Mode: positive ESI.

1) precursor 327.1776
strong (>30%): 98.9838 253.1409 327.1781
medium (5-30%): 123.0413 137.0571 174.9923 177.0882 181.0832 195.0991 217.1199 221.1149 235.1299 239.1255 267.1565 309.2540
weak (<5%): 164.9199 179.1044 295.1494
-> Ranked ion formulas (unconfirmed): C15H28NaO6+ 0.09. Observed at 5.5 min.

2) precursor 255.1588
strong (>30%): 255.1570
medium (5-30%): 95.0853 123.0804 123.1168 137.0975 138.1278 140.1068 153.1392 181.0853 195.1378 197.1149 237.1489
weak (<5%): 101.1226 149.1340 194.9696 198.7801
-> Precursor loses H2O to 237.1489, C2H4O2 to 195.1378, C5H8O4 to 123.1168. By mass alone: 153.1392 C9H17N2+, 138.1278 C9H16N+, 123.1168 C9H15+, 123.0804 C8H11O+, 95.0853 C7H11+. Observed at 5.3 min.

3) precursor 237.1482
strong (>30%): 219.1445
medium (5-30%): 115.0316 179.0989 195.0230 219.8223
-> Ion formula C14H21O3+; adduct and structure open. This scan alone may not settle the call. Some main peaks are unassigned, so the spectrum may be mixed. Observed at 6.2 min.

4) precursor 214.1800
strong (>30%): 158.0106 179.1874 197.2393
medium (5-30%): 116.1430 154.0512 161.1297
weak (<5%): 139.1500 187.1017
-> Ion formula probably C12H24NO2+. Some main peaks are unassigned, so the spectrum may be mixed. Observed at 5.7 min.

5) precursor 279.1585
strong (>30%): 149.0597 [C9H9O2+ loss of C7H14O2] 279.1569 [precursor]
medium (5-30%): 95.0853 [C7H11+ loss of C9H12O4] 109.1012 [C8H13+ loss of C8H10O4] 113.0959 [C7H13O+ loss of C9H10O3] 121.1010 [C9H13+ loss of C7H10O4] 123.0803 [C8H11O+ loss of C8H12O3] 123.1169 [C9H15+ loss of C7H8O4] 125.0957 [C8H13O+ loss of C8H10O3] 149.0234 [C8H5O3+ loss of C8H18O] 161.1318 [C12H17+ loss of C4H6O4] 163.1112 [C11H15O+ loss of C5H8O3] 221.1153 221.1529 [C14H21O2+ loss of C2H2O2] 261.1483 [C16H21O3+ loss of H2O] 261.1800 261.2191 262.2238
-> Likely formula C16H22O4 ([M+H]+, ion C16H23O4+). Observed at 5.6 min.

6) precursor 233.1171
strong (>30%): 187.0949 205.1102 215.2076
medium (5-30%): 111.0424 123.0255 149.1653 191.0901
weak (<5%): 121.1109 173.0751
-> Ion formula C14H17O3+; adduct and structure open. This scan alone may not settle the call. Some main peaks are unassigned, so the spectrum may be mixed. Observed at 5.5 min.

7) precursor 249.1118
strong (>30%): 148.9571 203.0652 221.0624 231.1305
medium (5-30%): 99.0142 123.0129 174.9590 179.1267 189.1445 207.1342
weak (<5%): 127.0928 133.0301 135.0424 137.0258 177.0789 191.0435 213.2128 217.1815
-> Ion formula C14H17O4+; adduct and structure open. This scan alone may not settle the call. Some main peaks are unassigned, so the spectrum may be mixed. Observed at 6.5 min.

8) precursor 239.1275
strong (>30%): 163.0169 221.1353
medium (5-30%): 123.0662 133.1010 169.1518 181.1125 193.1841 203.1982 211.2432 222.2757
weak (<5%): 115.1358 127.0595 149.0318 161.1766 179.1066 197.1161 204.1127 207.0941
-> Ion formula probably C13H19O4+. This scan alone may not settle the call. Some main peaks are unassigned, so the spectrum may be mixed. Observed at 6.3 min.

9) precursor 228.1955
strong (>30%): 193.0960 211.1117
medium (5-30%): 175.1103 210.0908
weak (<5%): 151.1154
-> Ion formula probably C13H26NO2+. This scan alone may not settle the call. Some main peaks are unassigned, so the spectrum may be mixed. Observed at 6.2 min.

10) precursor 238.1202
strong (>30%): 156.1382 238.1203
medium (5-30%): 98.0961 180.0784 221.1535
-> By mass alone: 156.1382 C9H18NO+, 98.0961 C6H12N+. Ranked ion formulas (unconfirmed): C9H21NO4P+ 0.17. Observed at 5.0 min.

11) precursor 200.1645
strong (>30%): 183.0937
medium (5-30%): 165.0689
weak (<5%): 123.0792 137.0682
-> Ion formula C11H22NO2+; adduct and structure open. This scan alone may not settle the call. Some main peaks are unassigned, so the spectrum may be mixed. Observed at 5.1 min.

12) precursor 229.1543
strong (>30%): 96.0806 [C6H10N+ loss of C5H11NO3] 155.0702 [C8H11O3+ loss of C3H10N2] 169.1332 [C9H17N2O+ loss of C2H4O2] 229.1561 [precursor]
medium (5-30%): 116.0706 [C5H10NO2+ loss of C6H11NO] 127.0386 [C6H7O3+ loss of C5H14N2] 137.1071 [C8H13N2+ loss of C3H8O3] 154.1228 [C9H16NO+ loss of C2H5NO2] 156.8931 193.1231 201.0550 201.0907 201.1267 202.0859
-> Ion formula C11H21N2O3+; adduct and structure open. This scan alone may not settle the call. Observed at 5.1 min.

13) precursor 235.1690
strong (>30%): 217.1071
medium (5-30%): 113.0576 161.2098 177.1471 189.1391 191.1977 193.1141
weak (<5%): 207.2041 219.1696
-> Ion formula probably C15H23O2+. This scan alone may not settle the call. Some main peaks are unassigned, so the spectrum may be mixed. Observed at 5.2 min.

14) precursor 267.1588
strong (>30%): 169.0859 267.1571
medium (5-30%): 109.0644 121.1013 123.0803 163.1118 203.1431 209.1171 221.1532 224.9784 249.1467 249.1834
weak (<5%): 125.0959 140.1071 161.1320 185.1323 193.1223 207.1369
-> Precursor loses CH2O2 to 221.1532, CH2O2 + H2O to 203.1431, C6H10O4 to 121.1013. By mass alone: 163.1118 C11H15O+, 161.1320 C12H17+, 125.0959 C8H13O+, 123.0803 C8H11O+, 121.1013 C9H13+, 109.0644 C7H9O+. Observed at 5.4 min.

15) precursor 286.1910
strong (>30%): 286.1915 [precursor]
medium (5-30%): 177.0675 269.1650 [C17H21N2O+ loss of NH3]
weak (<5%): 93.9975 98.9841 103.1150 124.9996 128.9523 160.9768 162.9720 174.0597 211.7556 224.9655 234.7954 270.1678
-> Ion formula probably C17H24N3O+. Observed at 5.2 min.

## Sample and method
Species: Homo sapiens
MS platform: LTQ Orbitrap Velos
Preparation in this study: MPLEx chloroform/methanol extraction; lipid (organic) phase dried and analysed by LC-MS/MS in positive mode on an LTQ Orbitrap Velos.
Run details: method: lipidomics, positive mode; time: 18 hours; material: Calu-3 2B4 cells; treatment: MERS-CoV delta4b mutant infection
Title: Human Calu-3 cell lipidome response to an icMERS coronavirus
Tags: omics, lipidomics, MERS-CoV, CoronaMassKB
